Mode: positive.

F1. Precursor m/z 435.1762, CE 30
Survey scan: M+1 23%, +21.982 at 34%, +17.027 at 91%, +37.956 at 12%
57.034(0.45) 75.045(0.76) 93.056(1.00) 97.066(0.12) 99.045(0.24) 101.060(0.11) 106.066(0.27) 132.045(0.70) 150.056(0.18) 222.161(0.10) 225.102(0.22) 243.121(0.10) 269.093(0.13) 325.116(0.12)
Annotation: Best ion formula, uncertain: C21H27N2O8+. Observed at 1358 s.
Ranked candidates for C21H26N2O8 [M+H]+: O=C(Nc1ccc(Cc2ccc(NC(=O)OCC(O)CO)cc2)cc1)OCC(O)CO (in silico), p=0.18; other, p=0.82
Peaks: m/z 325.116 C15H19NO7+•; m/z 269.093 C15H13N2O3+ (loss of C6H14O5); m/z 225.102 C14H13N2O+; m/z 150.056 C8H8NO2+; m/z 132.045 C8H6NO+; m/z 106.066 C7H8N+; m/z 101.060 C5H9O2+; m/z 99.045 C5H7O2+; m/z 97.066 C6H9O+; m/z 93.056 C3H9O3+; m/z 75.045 C3H7O2+; m/z 57.034 C3H5O+

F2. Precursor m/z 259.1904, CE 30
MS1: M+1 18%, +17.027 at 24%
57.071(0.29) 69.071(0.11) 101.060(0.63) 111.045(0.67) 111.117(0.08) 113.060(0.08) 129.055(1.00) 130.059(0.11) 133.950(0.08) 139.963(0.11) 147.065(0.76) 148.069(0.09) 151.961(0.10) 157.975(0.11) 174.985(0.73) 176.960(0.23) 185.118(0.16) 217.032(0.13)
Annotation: C14H27O4+; most likely C14H26O4 as [M+H]+. No structure assigned. Class: Fatty Acyls. Observed at 1388 s.
Ranked candidates for C14H26O4 [M+H]+: dibutyladipate, CCCCOC(=O)CCCCC(=O)OCCCC, p=0.30; Diisobutyl adipate, CC(C)COC(=O)CCCCC(=O)OCC(C)C, p=0.19; other, p=0.51
Peaks: m/z 185.118 C10H17O3+ (loss of C4H10O); m/z 147.065 C6H11O4+ (loss of C8H16); m/z 129.055 C6H9O3+ (loss of C8H18O); m/z 113.060 C6H9O2+ (loss of C8H18O2); m/z 111.117 C8H15+ (loss of C6H12O4); m/z 111.045 C6H7O2+ (loss of C8H20O2); m/z 101.060 C5H9O2+ (loss of C9H18O2); m/z 69.071 C5H9+ (loss of C9H18O4); m/z 57.071 C4H9+

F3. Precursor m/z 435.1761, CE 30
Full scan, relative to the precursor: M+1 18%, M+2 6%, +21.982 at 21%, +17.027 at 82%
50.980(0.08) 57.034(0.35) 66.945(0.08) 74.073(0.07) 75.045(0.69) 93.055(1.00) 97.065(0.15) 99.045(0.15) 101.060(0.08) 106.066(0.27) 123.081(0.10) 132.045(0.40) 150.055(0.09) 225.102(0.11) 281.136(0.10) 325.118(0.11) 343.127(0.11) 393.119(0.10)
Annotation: Best ion formula, uncertain: C21H27N2O8+. Observed at 1394 s.
Ranked candidates for C21H26N2O8 [M+H]+: O=C(Nc1ccc(Cc2ccc(NC(=O)OCC(O)CO)cc2)cc1)OCC(O)CO (in silico), p=0.18; other, p=0.82
Peaks: m/z 343.127 C15H21NO8+•; m/z 281.136 C10H21N2O7+ (loss of C11H6O); m/z 225.102 C14H13N2O+; m/z 150.055 C8H8NO2+; m/z 132.045 C8H6NO+; m/z 123.081 C8H11O+; m/z 106.066 C7H8N+; m/z 101.060 C5H9O2+; m/z 99.045 C5H7O2+; m/z 97.065 C6H9O+; m/z 93.055 C3H9O3+; m/z 75.045 C3H7O2+; m/z 57.034 C3H5O+

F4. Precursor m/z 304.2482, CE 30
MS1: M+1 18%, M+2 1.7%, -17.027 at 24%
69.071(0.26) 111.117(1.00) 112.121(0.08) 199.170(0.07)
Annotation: [M+NH4]+ of C16H30O4, probably 2,2,4-Trimethyl-1,3-pentadienol diisobutyrate, CC(C)C(=O)OCC(C)(C)C(OC(=O)C(C)C)C(C)C. Class: Carboxylic acids and derivatives. Observed at 1378 s.
Ranked candidates for C16H30O4 [M+NH4]+: 2,2,4-Trimethyl-1,3-pentadienol diisobutyrate, CC(C)C(=O)OCC(C)(C)C(OC(=O)C(C)C)C(C)C, p=0.87; (3-butanoyloxy-2,2,4-trimethylpentyl) butanoate, CCCC(=O)OCC(C)(C)C(OC(=O)CCC)C(C)C, p=0.04; other, p=0.09
Peaks: m/z 199.170 C12H23O2+ (loss of C4H11NO2); m/z 111.117 C8H15+ (loss of C8H19NO4); m/z 69.071 C5H9+

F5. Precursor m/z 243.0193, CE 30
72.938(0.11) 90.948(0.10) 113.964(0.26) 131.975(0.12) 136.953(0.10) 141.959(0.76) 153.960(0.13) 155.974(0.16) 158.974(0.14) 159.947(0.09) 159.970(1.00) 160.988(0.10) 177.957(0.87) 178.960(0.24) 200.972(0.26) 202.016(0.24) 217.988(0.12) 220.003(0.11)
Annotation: Reads as inorganic or metal-containing ion. Observed at 1356 s.

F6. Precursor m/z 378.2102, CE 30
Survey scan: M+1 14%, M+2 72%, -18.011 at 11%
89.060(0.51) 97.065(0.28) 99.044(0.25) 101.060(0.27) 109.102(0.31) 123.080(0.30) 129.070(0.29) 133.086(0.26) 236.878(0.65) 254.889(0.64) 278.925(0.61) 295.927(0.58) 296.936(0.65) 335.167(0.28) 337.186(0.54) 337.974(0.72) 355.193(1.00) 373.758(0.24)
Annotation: Unassigned. Observed at 1335 s.

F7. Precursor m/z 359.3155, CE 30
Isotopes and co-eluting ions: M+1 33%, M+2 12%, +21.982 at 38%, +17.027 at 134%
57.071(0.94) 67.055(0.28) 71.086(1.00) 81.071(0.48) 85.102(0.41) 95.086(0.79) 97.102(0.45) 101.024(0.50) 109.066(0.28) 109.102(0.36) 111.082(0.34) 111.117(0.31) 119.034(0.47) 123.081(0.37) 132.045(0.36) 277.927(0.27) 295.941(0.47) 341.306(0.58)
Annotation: Likely the lipid MG 18:0 (C21H42O4, [M+H]+). Observed at 1385 s.
Peaks: m/z 341.306 C21H41O3+ (loss of H2O); m/z 123.081 C8H11O+; m/z 119.034 C4H7O4+; m/z 111.117 C8H15+; m/z 111.082 C7H11O+; m/z 109.102 C8H13+; m/z 109.066 C7H9O+; m/z 101.024 C4H5O3+; m/z 97.102 C7H13+; m/z 95.086 C7H11+; m/z 85.102 C6H13+; m/z 81.071 C6H9+; m/z 71.086 C5H11+; m/z 67.055 C5H7+; m/z 57.071 C4H9+

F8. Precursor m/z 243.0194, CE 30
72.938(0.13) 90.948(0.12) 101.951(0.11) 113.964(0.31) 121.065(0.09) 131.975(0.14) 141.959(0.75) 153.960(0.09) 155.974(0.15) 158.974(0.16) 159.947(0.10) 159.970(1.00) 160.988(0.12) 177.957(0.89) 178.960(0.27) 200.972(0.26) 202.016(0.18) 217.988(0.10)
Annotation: Reads as inorganic or metal-containing ion. Observed at 1383 s.

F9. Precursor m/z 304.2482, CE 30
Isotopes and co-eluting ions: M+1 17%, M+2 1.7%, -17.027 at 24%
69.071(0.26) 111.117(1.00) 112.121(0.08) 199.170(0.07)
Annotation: [M+NH4]+ of C16H30O4, probably 2,2,4-Trimethyl-1,3-pentadienol diisobutyrate, CC(C)C(=O)OCC(C)(C)C(OC(=O)C(C)C)C(C)C. Class: Carboxylic acids and derivatives. Observed at 1360 s.
Ranked candidates for C16H30O4 [M+NH4]+: 2,2,4-Trimethyl-1,3-pentadienol diisobutyrate, CC(C)C(=O)OCC(C)(C)C(OC(=O)C(C)C)C(C)C, p=0.87; (3-butanoyloxy-2,2,4-trimethylpentyl) butanoate, CCCC(=O)OCC(C)(C)C(OC(=O)CCC)C(C)C, p=0.04; other, p=0.09
Peaks: m/z 199.170 C12H23O2+ (loss of C4H11NO2); m/z 111.117 C8H15+ (loss of C8H19NO4); m/z 69.071 C5H9+

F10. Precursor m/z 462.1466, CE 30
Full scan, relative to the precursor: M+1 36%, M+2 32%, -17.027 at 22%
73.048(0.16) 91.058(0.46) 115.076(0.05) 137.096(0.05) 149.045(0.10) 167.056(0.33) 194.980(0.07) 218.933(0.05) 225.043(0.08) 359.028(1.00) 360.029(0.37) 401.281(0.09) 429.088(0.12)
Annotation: Reads as siloxane background ion. Observed at 1327 s.

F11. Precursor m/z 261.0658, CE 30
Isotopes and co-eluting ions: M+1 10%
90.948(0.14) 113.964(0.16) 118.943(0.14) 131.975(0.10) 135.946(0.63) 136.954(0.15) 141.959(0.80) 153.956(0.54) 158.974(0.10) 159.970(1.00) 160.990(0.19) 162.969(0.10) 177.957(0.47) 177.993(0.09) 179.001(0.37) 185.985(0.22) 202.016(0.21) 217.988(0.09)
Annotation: Likely iron adduct ion: FeC9H19NO4+. Observed at 1381 s.

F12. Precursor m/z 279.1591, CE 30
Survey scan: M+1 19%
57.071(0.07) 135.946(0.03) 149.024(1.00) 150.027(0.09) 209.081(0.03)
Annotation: [M+H]+ of C16H22O4; a weak lead is Dibutyl phthalate, CCCCOC(=O)c1ccccc1C(=O)OCCCC or something close to it. Class: Benzene and substituted derivatives. Observed at 1331 s.
Ranked candidates for C16H22O4 [M+H]+: Dibutyl phthalate, CCCCOC(=O)c1ccccc1C(=O)OCCCC, p=0.55; Diisobutyl phthalate, CC(C)COC(=O)c1ccccc1C(=O)OCC(C)C, p=0.11; other, p=0.34
Peaks: m/z 149.024 C8H5O3+ (loss of C8H18O); m/z 57.071 C4H9+

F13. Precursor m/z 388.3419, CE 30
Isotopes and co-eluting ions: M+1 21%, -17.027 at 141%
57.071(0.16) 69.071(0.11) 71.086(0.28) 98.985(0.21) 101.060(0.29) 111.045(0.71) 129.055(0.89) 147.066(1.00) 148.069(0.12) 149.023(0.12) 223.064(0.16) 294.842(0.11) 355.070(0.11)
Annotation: [M+NH4]+ of C22H42O4, probably Di(2-ethylhexyl) adipate, CCCCC(CC)COC(=O)CCCCC(=O)OCC(CC)CCCC. Class: Fatty Acyls. Observed at 1386 s.
Ranked candidates for C22H42O4 [M+NH4]+: Di(2-ethylhexyl) adipate, CCCCC(CC)COC(=O)CCCCC(=O)OCC(CC)CCCC, p=0.75; other, p=0.25
Peaks: m/z 147.066 C6H11O4+; m/z 129.055 C6H9O3+; m/z 111.045 C6H7O2+; m/z 101.060 C5H9O2+; m/z 71.086 C5H11+; m/z 69.071 C5H9+; m/z 57.071 C4H9+ (piece *CCCC)

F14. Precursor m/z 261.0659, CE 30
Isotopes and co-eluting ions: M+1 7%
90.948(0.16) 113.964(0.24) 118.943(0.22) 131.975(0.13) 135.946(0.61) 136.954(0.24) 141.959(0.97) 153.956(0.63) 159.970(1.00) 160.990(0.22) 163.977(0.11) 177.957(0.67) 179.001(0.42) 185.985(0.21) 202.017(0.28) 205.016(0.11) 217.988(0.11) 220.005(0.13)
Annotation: Likely iron adduct ion: FeC9H19NO4+. Observed at 1336 s.

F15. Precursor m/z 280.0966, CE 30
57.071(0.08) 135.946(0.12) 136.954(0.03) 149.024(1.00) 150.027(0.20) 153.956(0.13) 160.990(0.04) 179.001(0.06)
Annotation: Candidate ion formulas, none certain: C17H14NO3+ 0.27. The spectrum may be mixed. Observed at 1383 s.

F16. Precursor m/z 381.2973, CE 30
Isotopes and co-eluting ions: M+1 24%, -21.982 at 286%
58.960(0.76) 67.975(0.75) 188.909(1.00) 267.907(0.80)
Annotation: Composition C21H42NaO4+; not identified further. This ion alone may not settle the call. Much of the strong signal is not assigned to this ion. Observed at 1382 s.

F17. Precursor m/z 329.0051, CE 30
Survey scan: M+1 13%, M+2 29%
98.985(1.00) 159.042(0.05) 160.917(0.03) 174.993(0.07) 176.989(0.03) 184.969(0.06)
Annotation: Reads as inorganic or metal-containing ion. A better scan would help confirm this. Observed at 1335 s.

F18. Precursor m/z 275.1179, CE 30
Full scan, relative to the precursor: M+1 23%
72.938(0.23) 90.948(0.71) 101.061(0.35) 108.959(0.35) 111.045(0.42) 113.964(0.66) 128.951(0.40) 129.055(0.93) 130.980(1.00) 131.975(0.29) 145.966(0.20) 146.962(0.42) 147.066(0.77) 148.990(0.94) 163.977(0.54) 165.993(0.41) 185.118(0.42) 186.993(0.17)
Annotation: Likely iron adduct ion: FeC11H25NO3+. Observed at 1339 s.

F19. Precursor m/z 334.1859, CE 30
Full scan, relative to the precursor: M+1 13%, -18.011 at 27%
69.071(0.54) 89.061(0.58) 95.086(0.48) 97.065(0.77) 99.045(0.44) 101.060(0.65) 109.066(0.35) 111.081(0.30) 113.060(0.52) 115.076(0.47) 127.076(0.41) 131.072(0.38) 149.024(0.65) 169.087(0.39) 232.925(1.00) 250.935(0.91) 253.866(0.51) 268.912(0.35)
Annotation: Best ion formula, uncertain: C15H28NO7+. This spectrum alone may not be enough to confirm it. Observed at 1386 s.
Peaks: m/z 169.087 C9H13O3+ (loss of C6H15NO4); m/z 149.024 C8H5O3+ (loss of C7H23NO4); m/z 131.072 C6H11O3+; m/z 127.076 C7H11O2+; m/z 115.076 C6H11O2+; m/z 113.060 C6H9O2+; m/z 111.081 C7H11O+; m/z 109.066 C7H9O+; m/z 101.060 C5H9O2+; m/z 99.045 C5H7O2+; m/z 97.065 C6H9O+; m/z 95.086 C7H11+; m/z 89.061 C4H9O2+; m/z 69.071 C5H9+

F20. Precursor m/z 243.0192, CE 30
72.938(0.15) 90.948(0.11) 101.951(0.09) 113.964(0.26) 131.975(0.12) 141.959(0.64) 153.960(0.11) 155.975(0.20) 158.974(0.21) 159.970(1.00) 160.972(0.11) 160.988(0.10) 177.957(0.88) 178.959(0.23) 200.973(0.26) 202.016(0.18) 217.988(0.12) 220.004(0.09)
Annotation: Reads as inorganic or metal-containing ion. Observed at 1339 s.

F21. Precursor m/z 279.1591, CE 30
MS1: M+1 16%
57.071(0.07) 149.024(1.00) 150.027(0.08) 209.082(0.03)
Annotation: [M+H]+ of C16H22O4; a weak lead is Dibutyl phthalate, CCCCOC(=O)c1ccccc1C(=O)OCCCC or something close to it. Class: Benzene and substituted derivatives. Observed at 1367 s.
Ranked candidates for C16H22O4 [M+H]+: Dibutyl phthalate, CCCCOC(=O)c1ccccc1C(=O)OCCCC, p=0.55; Diisobutyl phthalate, CC(C)COC(=O)c1ccccc1C(=O)OCC(C)C, p=0.11; other, p=0.34
Peaks: m/z 149.024 C8H5O3+ (loss of C8H18O); m/z 57.071 C4H9+

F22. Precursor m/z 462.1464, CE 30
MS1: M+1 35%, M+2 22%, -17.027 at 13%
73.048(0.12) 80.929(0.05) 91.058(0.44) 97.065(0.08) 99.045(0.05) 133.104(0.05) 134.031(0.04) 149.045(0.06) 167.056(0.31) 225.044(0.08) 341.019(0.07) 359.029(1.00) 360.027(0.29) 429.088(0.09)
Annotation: Reads as siloxane background ion. Observed at 1390 s.

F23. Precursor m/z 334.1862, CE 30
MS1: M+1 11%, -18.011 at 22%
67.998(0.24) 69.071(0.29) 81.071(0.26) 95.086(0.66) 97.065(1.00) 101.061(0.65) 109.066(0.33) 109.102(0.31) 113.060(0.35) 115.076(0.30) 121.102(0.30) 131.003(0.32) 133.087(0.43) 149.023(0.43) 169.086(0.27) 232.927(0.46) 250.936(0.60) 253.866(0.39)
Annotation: Unassigned. Observed at 1339 s.

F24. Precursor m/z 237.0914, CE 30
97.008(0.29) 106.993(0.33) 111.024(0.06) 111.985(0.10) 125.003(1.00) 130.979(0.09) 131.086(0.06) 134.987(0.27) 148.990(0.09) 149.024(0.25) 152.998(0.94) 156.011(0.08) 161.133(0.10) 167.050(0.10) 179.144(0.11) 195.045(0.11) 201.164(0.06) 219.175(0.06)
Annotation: Not annotated. The spectrum may be mixed. Observed at 1388 s.

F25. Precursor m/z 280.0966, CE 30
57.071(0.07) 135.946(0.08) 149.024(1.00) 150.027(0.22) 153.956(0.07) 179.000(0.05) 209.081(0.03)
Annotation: Candidate ion formulas, none certain: C17H14NO3+ 0.60. The first would be C17H13NO3 as [M+H]+. The spectrum may be mixed. Observed at 1358 s.

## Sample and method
Study organism: Reticulitermes speratus
MS platform: Q Exactive
Run details: tissue: King food; isolate: KF_MT552; organism: Reticulitermes speratus
